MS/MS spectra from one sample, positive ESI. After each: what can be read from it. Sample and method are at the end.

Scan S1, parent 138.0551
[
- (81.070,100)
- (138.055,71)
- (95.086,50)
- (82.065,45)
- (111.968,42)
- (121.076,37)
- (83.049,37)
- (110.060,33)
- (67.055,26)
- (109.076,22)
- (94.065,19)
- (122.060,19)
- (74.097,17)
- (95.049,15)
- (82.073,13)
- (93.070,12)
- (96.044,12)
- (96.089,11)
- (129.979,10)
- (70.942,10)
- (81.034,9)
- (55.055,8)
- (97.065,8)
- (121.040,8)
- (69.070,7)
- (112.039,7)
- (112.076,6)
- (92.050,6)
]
Composition C7H8NO2+; not identified further. RT = 2.1 min

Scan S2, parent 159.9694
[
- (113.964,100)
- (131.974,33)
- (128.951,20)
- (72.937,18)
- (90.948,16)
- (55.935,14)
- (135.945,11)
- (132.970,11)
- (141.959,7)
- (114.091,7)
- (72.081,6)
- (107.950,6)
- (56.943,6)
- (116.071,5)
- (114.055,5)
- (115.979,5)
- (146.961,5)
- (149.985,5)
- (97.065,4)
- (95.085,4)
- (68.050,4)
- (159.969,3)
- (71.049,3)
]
Likely inorganic or metal-containing ion. (p = 0.80). RT = 2.1 min

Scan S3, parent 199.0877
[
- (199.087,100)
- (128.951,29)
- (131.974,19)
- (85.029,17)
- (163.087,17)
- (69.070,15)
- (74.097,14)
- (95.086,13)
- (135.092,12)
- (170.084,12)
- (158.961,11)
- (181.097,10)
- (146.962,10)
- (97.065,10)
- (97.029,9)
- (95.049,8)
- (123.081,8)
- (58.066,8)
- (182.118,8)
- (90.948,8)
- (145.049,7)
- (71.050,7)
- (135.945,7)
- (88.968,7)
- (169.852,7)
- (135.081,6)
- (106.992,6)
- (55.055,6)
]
Fragments with one fitting formula: 135.092 C8H11N2+, 135.081 C9H11O+, 123.081 C8H11O+, 97.065 C6H9O+, 95.086 C7H11+, 95.049 C6H7O+, 71.050 C4H7O+, 69.070 C5H9+, 58.066 C3H8N+, 55.055 C4H7+. No confident formula. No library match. RT = 2.1 min

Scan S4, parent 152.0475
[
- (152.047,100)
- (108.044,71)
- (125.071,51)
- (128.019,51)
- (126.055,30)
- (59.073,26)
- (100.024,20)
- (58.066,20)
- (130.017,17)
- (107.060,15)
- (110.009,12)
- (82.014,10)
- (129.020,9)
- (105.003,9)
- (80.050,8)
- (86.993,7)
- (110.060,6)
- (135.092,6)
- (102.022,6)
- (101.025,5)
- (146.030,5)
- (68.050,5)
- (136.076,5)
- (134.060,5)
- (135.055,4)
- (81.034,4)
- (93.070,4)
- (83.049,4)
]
Fragments with one fitting formula: 108.044 C6H6NO+, 83.049 C5H7O+, 81.034 C5H5O+, 80.050 C5H6N+, 68.050 C4H6N+, 58.066 C3H8N+. No confident formula. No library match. RT = 2.1 min

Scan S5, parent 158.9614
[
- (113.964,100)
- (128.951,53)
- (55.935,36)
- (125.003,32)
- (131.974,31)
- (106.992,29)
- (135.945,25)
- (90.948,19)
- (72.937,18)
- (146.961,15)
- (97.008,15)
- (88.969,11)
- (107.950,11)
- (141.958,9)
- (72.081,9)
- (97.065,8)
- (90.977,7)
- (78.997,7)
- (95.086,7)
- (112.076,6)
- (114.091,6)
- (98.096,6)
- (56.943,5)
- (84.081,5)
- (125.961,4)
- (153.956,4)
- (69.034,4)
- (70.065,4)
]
Likely inorganic or metal-containing ion. (p = 0.80). RT = 2.1 min

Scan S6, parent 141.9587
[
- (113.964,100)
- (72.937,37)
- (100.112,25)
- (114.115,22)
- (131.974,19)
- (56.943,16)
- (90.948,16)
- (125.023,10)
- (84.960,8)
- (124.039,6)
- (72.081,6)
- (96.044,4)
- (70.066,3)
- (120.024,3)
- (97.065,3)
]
Likely inorganic or metal-containing ion. (p = 0.80). RT = 2.2 min

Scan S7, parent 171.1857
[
- (100.112,100) = C6H14N+ (loss of C4H9N)
- (126.055,33)
- (127.039,20)
- (142.147,20)
- (84.960,20)
- (138.055,15)
- (88.953,13)
- (130.967,11)
- (148.977,10)
- (109.101,9)
- (89.071,9)
- (128.143,9) = C8H18N+ (loss of C2H5N)
- (67.055,9) = C5H7+
- (71.049,8)
- (171.186,8) = precursor
- (113.107,8) = C6H13N2+ (loss of C4H10)
- (98.060,7)
- (101.115,7)
- (125.096,7)
- (97.065,7)
- (111.044,7)
- (149.941,6)
- (126.091,6)
- (72.045,6)
- (154.086,6)
- (72.081,6) = C4H10N+ (loss of C6H13N)
- (95.086,6)
- (83.086,6) = C6H11+ (loss of C4H12N2)
]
Ion C10H23N2+, likely [M+H]+ of C10H22N2; structure open. (p = 0.89). RT = 2.2 min

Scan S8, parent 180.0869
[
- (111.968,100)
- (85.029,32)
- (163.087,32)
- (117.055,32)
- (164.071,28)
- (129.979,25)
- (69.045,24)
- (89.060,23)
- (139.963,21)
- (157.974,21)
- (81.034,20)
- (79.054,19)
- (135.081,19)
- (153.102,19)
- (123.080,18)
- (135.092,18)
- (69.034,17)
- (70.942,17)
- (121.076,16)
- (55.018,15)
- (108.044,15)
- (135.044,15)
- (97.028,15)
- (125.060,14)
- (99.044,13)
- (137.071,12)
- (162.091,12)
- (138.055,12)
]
Ion formula probably C6H14NO5+. Much of the strong signal is not assigned to this ion. RT = 2.2 min

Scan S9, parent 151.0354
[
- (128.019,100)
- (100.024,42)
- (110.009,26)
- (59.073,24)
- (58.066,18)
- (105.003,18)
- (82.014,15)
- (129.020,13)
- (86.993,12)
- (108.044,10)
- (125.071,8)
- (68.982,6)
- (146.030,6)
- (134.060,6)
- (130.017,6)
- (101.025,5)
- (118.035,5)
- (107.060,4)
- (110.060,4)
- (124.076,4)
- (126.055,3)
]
Likely magnesium adduct ion: MgC5H7N2O2+. A better scan would help confirm this. (p = 0.77). RT = 2.3 min

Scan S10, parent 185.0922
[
- (84.960,100)
- (149.071,82) = C8H9N2O+ (loss of 2 H2O)
- (167.082,73) = C8H11N2O2+ (loss of H2O)
- (185.092,60) = precursor
- (117.980,48)
- (126.055,47) = C6H8NO2+ (loss of C2H5NO)
- (86.097,41) = C5H12N+ (loss of C3HNO3)
- (114.956,36)
- (109.065,34) = C7H9O+ (loss of CH4N2O2)
- (125.000,33)
- (107.061,31) = C6H7N2+ (loss of C2H6O3)
- (116.972,27)
- (121.076,22) = C7H9N2+ (loss of CH2O2 + H2O)
- (116.071,21) = C5H10NO2+ (loss of C3H3NO)
- (102.970,19)
- (115.964,18)
- (84.045,17) = C4H6NO+
- (143.997,17)
- (137.071,17) = C7H9N2O+ (loss of CH4O2)
- (72.081,16) = C4H10N+
- (144.066,16) = C6H10NO3+ (loss of C2H3N)
- (113.964,15)
- (163.940,14)
- (121.101,14)
- (98.096,14) = C6H12N+ (loss of C2HNO3)
- (125.060,13) = C7H9O2+ (loss of CH4N2O)
- (156.068,13)
- (93.070,13) = C7H9+ (loss of CH4N2O3)
]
Composition C8H13N2O3+; not identified further. (p = 0.97). RT = 2.3 min.
Possible structures for C8H12N2O3 [M+H]+ (probability): 4-pyrazin-2-ylbutane-1,2,3-triol, OCC(O)C(O)Cc1cnccn1: 0.22; 3-[3-(hydroxymethyl)pyrazin-2-yl]propane-1,2-diol, OCc1nccnc1CC(O)CO: 0.06; none of these: 0.72

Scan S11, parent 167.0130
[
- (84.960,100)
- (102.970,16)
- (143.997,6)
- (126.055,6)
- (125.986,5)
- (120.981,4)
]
Likely calcium adduct ion: CaC5H7N2O2+. (p = 0.65). RT = 2.3 min

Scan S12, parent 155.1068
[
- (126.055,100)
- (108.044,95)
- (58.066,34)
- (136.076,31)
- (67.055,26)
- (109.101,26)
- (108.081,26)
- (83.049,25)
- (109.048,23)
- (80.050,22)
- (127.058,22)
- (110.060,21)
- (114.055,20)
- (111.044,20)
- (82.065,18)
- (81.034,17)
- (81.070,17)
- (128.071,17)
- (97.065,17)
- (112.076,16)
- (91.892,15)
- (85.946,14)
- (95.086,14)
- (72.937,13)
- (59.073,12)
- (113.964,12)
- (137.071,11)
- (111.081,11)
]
Ion C9H15O2+, likely [M+H]+ of C9H14O2; structure open. Much of the strong signal is not assigned to this ion. RT = 2.4 min

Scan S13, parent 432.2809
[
- (89.060,100) = C4H9O2+ from *CCOCCO
- (133.086,60) = C6H13O3+ from *CCOCCOCCO
- (365.106,37)
- (177.112,17) = C8H17O4+ from *CCOCCOCCOCCO
- (87.044,7) = C4H7O2+
- (290.840,6)
- (337.868,5)
- (79.910,5)
- (108.872,5)
- (53.023,4)
- (58.924,4)
]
Likely Nonaethylene glycol, OCCOCCOCCOCCOCCOCCOCCOCCOCCO (C18H38O10, [M+NH4]+). Class: Organooxygen compounds. (p = 0.76). RT = 2.4 min.
Possible structures for C18H38O10 [M+NH4]+ (probability): Nonaethylene glycol, OCCOCCOCCOCCOCCOCCOCCOCCOCCO: 0.76; none of these: 0.24

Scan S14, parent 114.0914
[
- (114.091,100) = precursor
- (72.081,65) = C4H10N+ (loss of C2H2O)
- (96.081,22) = C6H10N+ (loss of H2O)
- (72.937,20)
- (70.065,18) = C4H8N+ (loss of C2H4O)
- (55.055,10) = C4H7+ (loss of C2H5NO)
- (98.096,7)
- (86.060,7) = C4H8NO+ (loss of C2H4)
- (90.948,6)
- (69.070,6) = C5H9+ (loss of CH3NO)
- (58.066,6) = C3H8N+ (loss of C3H4O)
- (68.050,6) = C4H6N+ (loss of C2H6O)
- (71.029,5)
- (85.076,4)
- (60.045,4) = C2H6NO+ (loss of C4H6)
- (79.054,3) = C6H7+ (loss of H2O + NH3)
- (96.044,3)
- (69.034,3) = C4H5O+ (loss of C2H7N)
- (74.097,3)
- (72.045,3)
- (98.060,2)
- (97.065,2)
- (69.045,2)
- (97.084,2)
]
Ion C6H12NO+, likely [M+H]+ of C6H11NO; structure open. (p = 0.87). RT = 2.4 min.
Possible structures for C6H11NO [M+H]+ (probability): 3-iminohexan-2-one, CCCC(=N)C(C)=O: 0.08; 2-Acetylpyrrolidine, CC(=O)C1CCCN1: 0.05; 5-iminohexan-2-one, CC(=N)CCC(C)=O: 0.03; none of these: 0.84

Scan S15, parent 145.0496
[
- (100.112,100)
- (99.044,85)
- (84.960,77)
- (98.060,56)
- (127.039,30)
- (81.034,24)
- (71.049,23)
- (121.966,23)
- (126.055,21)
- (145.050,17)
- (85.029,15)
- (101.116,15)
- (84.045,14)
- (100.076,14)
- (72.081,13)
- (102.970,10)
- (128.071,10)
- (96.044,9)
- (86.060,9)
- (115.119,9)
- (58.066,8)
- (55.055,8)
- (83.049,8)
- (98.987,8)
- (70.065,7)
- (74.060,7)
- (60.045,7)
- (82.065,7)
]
Composition C6H9O4+; not identified further. A better scan would help confirm this. Much of the strong signal is not assigned to this ion. RT = 2.4 min

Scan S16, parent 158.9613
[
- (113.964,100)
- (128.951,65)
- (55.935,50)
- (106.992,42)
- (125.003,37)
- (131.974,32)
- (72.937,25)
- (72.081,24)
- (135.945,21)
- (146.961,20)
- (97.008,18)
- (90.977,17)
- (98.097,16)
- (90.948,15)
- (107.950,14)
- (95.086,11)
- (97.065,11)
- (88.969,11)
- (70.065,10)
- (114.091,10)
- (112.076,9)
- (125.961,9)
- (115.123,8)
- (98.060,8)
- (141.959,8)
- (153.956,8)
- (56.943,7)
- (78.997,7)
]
Likely inorganic or metal-containing ion. (p = 0.80). RT = 2.5 min

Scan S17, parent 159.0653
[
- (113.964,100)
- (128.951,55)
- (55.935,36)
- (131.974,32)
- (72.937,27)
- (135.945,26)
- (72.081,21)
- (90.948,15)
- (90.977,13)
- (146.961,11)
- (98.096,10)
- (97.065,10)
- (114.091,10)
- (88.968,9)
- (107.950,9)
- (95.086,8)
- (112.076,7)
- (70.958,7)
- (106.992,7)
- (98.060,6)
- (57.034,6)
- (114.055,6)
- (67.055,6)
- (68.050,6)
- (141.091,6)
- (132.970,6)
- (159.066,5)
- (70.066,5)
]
Composition C7H11O4+; not identified further. Possibly formed in the source. Much of the strong signal is not assigned to this ion. RT = 2.6 min

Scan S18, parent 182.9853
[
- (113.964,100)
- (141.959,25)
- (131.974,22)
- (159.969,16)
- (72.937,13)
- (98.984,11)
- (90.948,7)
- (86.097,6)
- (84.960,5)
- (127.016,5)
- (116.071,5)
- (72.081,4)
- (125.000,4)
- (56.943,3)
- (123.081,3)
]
Likely inorganic or metal-containing ion. (p = 0.80). RT = 2.6 min

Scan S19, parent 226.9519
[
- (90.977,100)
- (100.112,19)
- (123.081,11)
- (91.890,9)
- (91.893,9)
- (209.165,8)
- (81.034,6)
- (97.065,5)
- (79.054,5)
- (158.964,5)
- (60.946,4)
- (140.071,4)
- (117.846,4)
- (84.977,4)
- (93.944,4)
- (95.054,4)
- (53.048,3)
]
Likely salt cluster ion: C3H3O6Na4+. (p = 0.97). RT = 2.6 min

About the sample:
Source: Homo sapiens
Acquired on: Q Exactive
Material: human milk
Tags: Human milk, Breastmilk
MassIVE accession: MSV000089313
